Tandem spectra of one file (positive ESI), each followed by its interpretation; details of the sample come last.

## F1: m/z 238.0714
above 60% of base peak | 70.0658 [C4H8N+], 112.0760, 174.0762, 238.0719 [C11H12NO5+ precursor]
25-60% | 119.0493 [C8H7O+], 124.0395 [C6H6NO2+], 147.0635, 178.0862, 188.0705, 220.0965
ID: Tentative composition C11H12NO5+. (p = 0.60). Observed at 3.1 min.

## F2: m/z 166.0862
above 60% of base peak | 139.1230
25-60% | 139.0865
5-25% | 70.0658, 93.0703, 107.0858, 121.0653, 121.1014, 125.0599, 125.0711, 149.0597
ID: Likely formula C9H11NO2 ([M+H]+, ion C9H12NO2+). Much of the strong signal is not assigned to this ion. Observed at 3.2 min.

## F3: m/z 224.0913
above 60% of base peak | 224.0920 [C11H14NO4+ precursor]
25-60% | 70.0658 [C4H8N+], 164.0703 [C9H10NO2+ (C2H4O2 lost)]
5-25% | 146.0599 [C9H8NO+ (C2H6O3 lost)], 148.0757 [C9H10NO+ (C2H4O3 lost)], 158.0815 [C7H12NO3+ (C4H2O lost)], 165.0545 [C9H9O3+ (C2H5NO lost)], 178.0854, 188.0707 [C11H10NO2+ (2 H2O lost)], 206.0811 [C11H12NO3+ (H2O lost)]
ID: Tentative composition C11H14NO4+. (p = 0.84). Observed at 3.2 min.

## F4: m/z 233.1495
above 60% of base peak | 74.0607 [C3H8NO+]
25-60% | 86.0970 [C5H12N+], 132.1020 [C6H14NO2+], 187.1441 [C9H19N2O2+ (CH2O2 lost)]
5-25% | 84.0450 [C4H6NO+], 101.0713 [C4H9N2O+], 215.1390 [C10H19N2O3+ (H2O lost)], 233.1494 [C10H21N2O4+ precursor]
below 5% | 142.1226
ID: Likely formula C10H20N2O4 ([M+H]+, ion C10H21N2O4+). Likely class: Carboxylic acids and derivatives. (p = 0.98). Observed at 3.2 min.
Candidates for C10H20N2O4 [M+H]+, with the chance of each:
  Threonylleucine, CC(C)CC(NC(=O)C(N)C(C)O)C(=O)O: 0.30
  Thr-Ile, CCC(C)C(NC(=O)C(N)C(C)O)C(=O)O: 0.10
  other: 0.60

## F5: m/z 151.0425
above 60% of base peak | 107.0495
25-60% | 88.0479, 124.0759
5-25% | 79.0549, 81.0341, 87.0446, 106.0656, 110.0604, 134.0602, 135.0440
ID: Low-mass fragments fit 87.0446 C4H7O2+. No confident formula. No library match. Observed at 3.2 min.

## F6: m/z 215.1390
above 60% of base peak | 116.0710 [C5H10NO2+ (C5H9NO lost)]
25-60% | 72.0815 [C4H10N+]
5-25% | 70.0658 [C4H8N+], 121.0651 [C8H9O+ (C2H10N2O2 lost)], 144.0657 [C6H10NO3+ (C4H9N lost)], 215.1389 [C10H19N2O3+ precursor]
below 5% | 84.0449, 86.0971, 130.0500, 198.0956
ID: Likely Valylproline, CC(C)C(N)C(=O)N1CCCC1C(=O)O or a close isomer (C10H18N2O3, [M+H]+). Likely class: Carboxylic acids and derivatives. (p = 0.75). Observed at 3.2 min.
Candidates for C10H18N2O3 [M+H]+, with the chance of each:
  Valylproline, CC(C)C(N)C(=O)N1CCCC1C(=O)O: 0.75
  other: 0.25

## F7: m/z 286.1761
above 60% of base peak | 70.0659 [C4H8N+]
25-60% | 215.1392 [C10H19N2O3+ (C3H5NO lost)]
5-25% | 86.0971 [C5H12N+], 116.0709 [C5H10NO2+], 141.1022 [C7H13N2O+], 169.0969 [C8H13N2O2+], 183.1497 [C10H19N2O+], 192.0657, 224.0915, 286.1759 [C13H24N3O4+ precursor]
ID: [M+H]+ of C13H23N3O4; a weak lead is Ala-Pro-Val, CC(N)C(=O)N1CCCC1C(=O)NC(C(=O)O)C(C)C or something close to it. (p = 0.62). Observed at 3.3 min.
Candidates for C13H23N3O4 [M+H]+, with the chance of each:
  Ala-Pro-Val, CC(N)C(=O)N1CCCC1C(=O)NC(C(=O)O)C(C)C: 0.62
  other: 0.38

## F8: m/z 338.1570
above 60% of base peak | 150.0775 [C6H8N5+]
5-25% | 86.0606 [C4H8NO+], 128.0708 [C6H10NO2+], 192.0880 [C8H10N5O+], 338.1573 [C13H20N7O4+ precursor]
below 5% | 98.0605
ID: Likely formula C13H19N7O4 ([M+H]+, ion C13H20N7O4+). Likely class: Purine nucleosides. (p = 0.82). Observed at 3.3 min.

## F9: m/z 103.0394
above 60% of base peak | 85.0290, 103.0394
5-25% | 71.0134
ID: Losses from the precursor: H2O to 85.0290, CH4O to 71.0134. Low-mass fragments fit 85.0290 C4H5O2+. No confident formula. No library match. Observed at 3.3 min.

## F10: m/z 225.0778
above 60% of base peak | 117.0549 [C5H9O3+]
25-60% | 193.0833
5-25% | 85.0290 [C4H5O2+], 91.0217 [C3H7OS+], 110.0603, 135.0112 [C4H7O3S+ (C4H10O2 lost)], 151.0618, 165.0576 [C6H13O3S+ (C2H4O2 lost)], 179.1185, 225.0803 [C8H17O5S+ precursor]
ID: Tentative composition C8H17O5S+. (p = 0.70). Observed at 3.3 min.

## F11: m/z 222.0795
above 60% of base peak | 158.0812 [C7H12NO3+ (CH4OS lost)]
25-60% | 70.0659 [C4H8N+], 88.0399 [C3H6NO2+], 98.0606 [C5H8NO+], 164.0703
5-25% | 160.0860, 165.0542, 178.0862, 188.0704, 206.0811
ID: Tentative composition C8H16NO4S+. Likely class: Carboxylic acids and derivatives. (p = 0.67). Observed at 3.3 min.
Candidates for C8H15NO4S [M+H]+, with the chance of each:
  CCC(=O)NC(CCS(C)=O)C(=O)O (in silico): 0.05
  CC(=O)NC(CCS(C)=O)CC(=O)O (in silico): 0.05
  CC(=O)NC(CCCS(C)=O)C(=O)O (in silico): 0.03
  other: 0.87

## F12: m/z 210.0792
above 60% of base peak | 210.0788 [C7H16NO4S+ precursor]
5-25% | 88.0763 [C4H10NO+], 123.0113 [C3H7O3S+ (C4H9NO lost)], 164.0820
below 5% | 70.0658 [C4H8N+], 81.0342 [C5H5O+], 100.0760 [C5H10NO+], 164.1055, 166.0530 [C5H12NO3S+ (C2H4O lost)], 192.1016
ID: Tentative composition C7H16NO4S+. (p = 0.86). Observed at 3.3 min.

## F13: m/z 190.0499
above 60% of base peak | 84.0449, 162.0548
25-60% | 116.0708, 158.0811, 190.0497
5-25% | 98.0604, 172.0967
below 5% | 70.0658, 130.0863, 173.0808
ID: Likely formula C10H7NO3 ([M+H]+, ion C10H8NO3+). Observed at 3.3 min.

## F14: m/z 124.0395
above 60% of base peak | 124.0395 [C6H6NO2+ precursor]
5-25% | 80.0501 [C5H6N+ (CO2 lost)], 96.0449 [C5H6NO+ (CO lost)]
below 5% | 79.0185 [C5H3O+ (CH3NO lost)], 79.0548, 81.0341 [C5H5O+ (HNCO lost)], 96.0811, 112.0396
ID: Likely nicotinic acid, O=C(O)c1cccnc1 or a close isomer (C6H5NO2, [M+H]+). Likely class: Pyridines and derivatives. (p = 0.73). Observed at 3.3 min.
Candidates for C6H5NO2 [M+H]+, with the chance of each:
  nicotinic acid, O=C(O)c1cccnc1: 0.46
  Isonicotinic acid, O=C(O)c1ccncc1: 0.07
  1,4-dihydrofuro[3,4-b]pyrrol-6-one, O=C1OCc2cc[nH]c21: 0.03
  other: 0.44

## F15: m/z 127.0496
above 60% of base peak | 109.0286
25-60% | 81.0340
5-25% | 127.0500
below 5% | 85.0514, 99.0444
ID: Low-mass fragments fit 81.0340 C5H5O+. No confident formula. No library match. Observed at 3.3 min.

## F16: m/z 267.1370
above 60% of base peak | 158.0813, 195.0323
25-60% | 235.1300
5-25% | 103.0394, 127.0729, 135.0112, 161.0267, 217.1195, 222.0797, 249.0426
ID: Losses from the precursor: C2H7N to 222.0797. Low-mass fragments fit 103.0394 C4H7O3+. No confident formula. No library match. Observed at 3.3 min.

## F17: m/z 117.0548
above 60% of base peak | 71.0499 [C4H7O+ (CH2O2 lost)], 85.0290 [C4H5O2+ (CH4O lost)], 117.0549 [C5H9O3+ precursor]
25-60% | 99.0445 [C5H7O2+ (H2O lost)]
5-25% | 71.0134 [C3H3O2+ (C2H6O lost)], 71.0691, 73.0291 [C3H5O2+ (C2H4O lost)], 85.0483, 98.9845, 100.0761
ID: Likely formula C5H8O3 ([M+H]+, ion C5H9O3+). (p = 0.76). Observed at 3.3 min.

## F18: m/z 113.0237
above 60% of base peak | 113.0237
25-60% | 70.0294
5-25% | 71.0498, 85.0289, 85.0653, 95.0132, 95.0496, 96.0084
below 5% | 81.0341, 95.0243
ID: Likely formula C5H4O3 ([M+H]+, ion C5H5O3+). Observed at 3.4 min.

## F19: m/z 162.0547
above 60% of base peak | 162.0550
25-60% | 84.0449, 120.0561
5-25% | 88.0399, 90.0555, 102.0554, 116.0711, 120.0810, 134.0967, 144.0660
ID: Likely formula C9H7NO2 ([M+H]+, ion C9H8NO2+). Observed at 3.4 min.

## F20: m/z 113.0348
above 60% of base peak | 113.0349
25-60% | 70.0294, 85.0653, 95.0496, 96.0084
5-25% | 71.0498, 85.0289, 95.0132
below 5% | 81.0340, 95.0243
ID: Likely formula C4H4N2O2 ([M+H]+, ion C4H5N2O2+). Observed at 3.4 min.

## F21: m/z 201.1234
above 60% of base peak | 127.0868 [C6H11N2O+ (C3H6O2 lost)], 155.1178 [C8H15N2O+ (CH2O2 lost)]
25-60% | 72.0814 [C4H10N+], 84.0450 [C4H6NO+], 85.0402 [C3H5N2O+], 99.0557 [C4H7N2O+], 127.1231 [C7H15N2+ (C2H2O3 lost)], 169.0608, 183.1128 [C9H15N2O2+ (H2O lost)], 201.1235 [C9H17N2O3+ precursor]
ID: [M+H]+ of C9H16N2O3; a weak lead is 3-[(1R)-1-hydroxyethyl]-6-propan-2-ylpiperazine-2,5-dione, CC(C)C1NC(=O)C(C(C)O)NC1=O or something close to it. (p = 0.50). Observed at 3.4 min.
Candidates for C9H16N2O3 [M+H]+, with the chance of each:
  3-[(1R)-1-hydroxyethyl]-6-propan-2-ylpiperazine-2,5-dione, CC(C)C1NC(=O)C(C(C)O)NC1=O: 0.41
  other: 0.59

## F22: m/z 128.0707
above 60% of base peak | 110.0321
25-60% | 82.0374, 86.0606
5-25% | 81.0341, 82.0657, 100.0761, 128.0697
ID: Composition C6H10NO2+; not identified further. A better scan would help confirm this. Much of the strong signal is not assigned to this ion. Observed at 3.5 min.

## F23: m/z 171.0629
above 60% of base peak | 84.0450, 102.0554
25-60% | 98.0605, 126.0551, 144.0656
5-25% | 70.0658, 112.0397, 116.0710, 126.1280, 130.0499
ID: Low-mass fragments fit 130.0499 C5H8NO3+, 126.0551 C6H8NO2+, 112.0397 C5H6NO2+, 102.0554 C4H8NO2+, 98.0605 C5H8NO+. No confident formula. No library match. Observed at 3.5 min.

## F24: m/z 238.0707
above 60% of base peak | 164.0706 [C9H10NO2+ (C2H2O3 lost)], 238.0721 [C11H12NO5+ precursor]
25-60% | 84.0451 [C4H6NO+], 125.0232 [C6H5O3+], 147.0632, 178.0862, 192.0650 [C10H10NO3+ (CH2O2 lost)], 194.0272, 196.0641, 220.0967
ID: Tentative composition C11H12NO5+. (p = 0.79). Observed at 3.6 min.

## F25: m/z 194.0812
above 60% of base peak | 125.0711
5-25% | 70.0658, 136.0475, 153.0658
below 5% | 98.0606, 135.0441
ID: Composition C10H12NO3+; not identified further. A better scan would help confirm this. Much of the strong signal is not assigned to this ion. Observed at 3.6 min.

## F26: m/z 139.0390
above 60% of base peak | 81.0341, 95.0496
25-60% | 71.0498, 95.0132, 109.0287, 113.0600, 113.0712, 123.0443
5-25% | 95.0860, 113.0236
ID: Losses from the precursor: CH2O to 109.0287, CO2 to 95.0496. Low-mass fragments fit 123.0443 C7H7O2+, 113.0236 C5H5O3+, 109.0287 C6H5O2+, 95.0496 C6H7O+, 95.0132 C5H3O2+, 81.0341 C5H5O+. No confident formula. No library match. Observed at 3.6 min.

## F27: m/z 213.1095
above 60% of base peak | 84.0450 [C4H6NO+], 104.0710 [C4H10NO2+]
25-60% | 116.0709, 155.0815
5-25% | 70.0658 [C4H8N+], 72.0815 [C4H10N+], 86.0970, 183.0764
below 5% | 110.0604, 130.0501
ID: Likely formula C7H12N6O2 ([M+H]+, ion C7H13N6O2+). Likely class: Carboxylic acids and derivatives. A better scan would help confirm this. (p = 0.91). Observed at 3.6 min.
Candidates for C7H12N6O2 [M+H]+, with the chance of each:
  CCC(Nc1nc(N)nc(N)n1)C(=O)O (in silico): 0.14
  CC(C)(Nc1nc(N)nc(N)n1)C(=O)O (in silico): 0.03
  other: 0.83

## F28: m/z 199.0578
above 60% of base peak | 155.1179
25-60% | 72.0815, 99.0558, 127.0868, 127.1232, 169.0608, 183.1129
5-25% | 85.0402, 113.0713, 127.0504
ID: Tentative composition C7H12NaO5+. Another ion of the same compound would help confirm this. Much of the strong signal is not assigned to this ion. Observed at 3.6 min.

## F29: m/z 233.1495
above 60% of base peak | 74.0607 [C3H8NO+]
5-25% | 86.0970 [C5H12N+], 132.1020 [C6H14NO2+], 187.1442 [C9H19N2O2+ (CH2O2 lost)], 215.1390 [C10H19N2O3+ (H2O lost)], 233.1495 [C10H21N2O4+ precursor]
below 5% | 84.0450, 101.0713
ID: Likely formula C10H20N2O4 ([M+H]+, ion C10H21N2O4+). (p = 0.99). Observed at 3.7 min.
Candidates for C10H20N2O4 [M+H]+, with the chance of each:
  Threonylleucine, CC(C)CC(NC(=O)C(N)C(C)O)C(=O)O: 0.30
  Thr-Ile, CCC(C)C(NC(=O)C(N)C(C)O)C(=O)O: 0.10
  other: 0.60

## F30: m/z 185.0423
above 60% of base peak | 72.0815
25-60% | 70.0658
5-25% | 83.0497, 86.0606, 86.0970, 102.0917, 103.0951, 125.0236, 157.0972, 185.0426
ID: Low-mass fragments fit 83.0497 C5H7O+. No confident formula. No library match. Observed at 3.7 min.

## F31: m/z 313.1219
above 60% of base peak | 120.0810 [C8H10N+], 166.0533 [C5H12NO3S+]
25-60% | 74.0243 [C2H4NO2+], 130.0501 [C5H8NO3+], 249.1241 [C13H17N2O3+ (CH4OS lost)]
5-25% | 75.0269, 84.0450 [C4H6NO+], 149.0265 [C5H9O3S+], 214.0868 [C13H12NO2+ (CH9NO2S lost)], 313.1215 [C14H21N2O4S+ precursor]
ID: [M+H]+ of C14H20N2O4S; a weak lead is CS(=O)CCC(NC(=O)C(N)Cc1ccccc1)C(=O)O or something close to it. Likely class: Carboxylic acids and derivatives. (p = 0.51). Observed at 3.7 min.
Candidates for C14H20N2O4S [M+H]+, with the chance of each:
  CS(=O)CCC(NC(=O)C(N)Cc1ccccc1)C(=O)O: 0.51
  other: 0.49

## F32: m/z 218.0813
above 60% of base peak | 200.0707 [C12H10NO2+ (H2O lost)]
25-60% | 172.0754 [C11H10NO+ (CH2O2 lost)], 190.0498 [C10H8NO3+ (C2H4 lost)], 218.0819 [C12H12NO3+ precursor]
5-25% | 84.0450 [C4H6NO+], 101.0601, 114.0554 [C5H8NO2+], 144.0805 [C10H10N+ (C2H2O3 lost)], 158.0605 [C10H8NO+ (C2H4O2 lost)], 200.1277
ID: Likely formula C12H11NO3 ([M+H]+, ion C12H12NO3+). (p = 0.79). Observed at 3.7 min.

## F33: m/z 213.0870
above 60% of base peak | 125.0711 [C6H9N2O+ (C3H4O3 lost)], 195.0764 [C9H11N2O3+ (H2O lost)]
25-60% | 167.1040
5-25% | 70.0658 [C4H8N+], 153.0658 [C7H9N2O2+ (C2H4O2 lost)], 213.0871 [C9H13N2O4+ precursor]
below 5% | 171.0764
ID: [M+H]+ of C9H12N2O4; a weak lead is O=C(O)CC1NC(=O)C2CCCN2C1=O or something close to it. Likely class: Carboxylic acids and derivatives. (p = 0.57). Observed at 3.7 min.
Candidates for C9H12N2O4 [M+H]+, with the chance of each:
  O=C(O)CC1NC(=O)C2CCCN2C1=O: 0.57
  other: 0.43

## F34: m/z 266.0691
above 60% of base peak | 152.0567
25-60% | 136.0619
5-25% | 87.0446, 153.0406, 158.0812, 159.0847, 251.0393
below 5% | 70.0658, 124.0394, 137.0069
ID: Composition C9H16NO6S+; not identified further. A better scan would help confirm this. Observed at 3.7 min.

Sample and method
Instrument: Q Exactive
Extract: methanol
Run type: medium control
Study: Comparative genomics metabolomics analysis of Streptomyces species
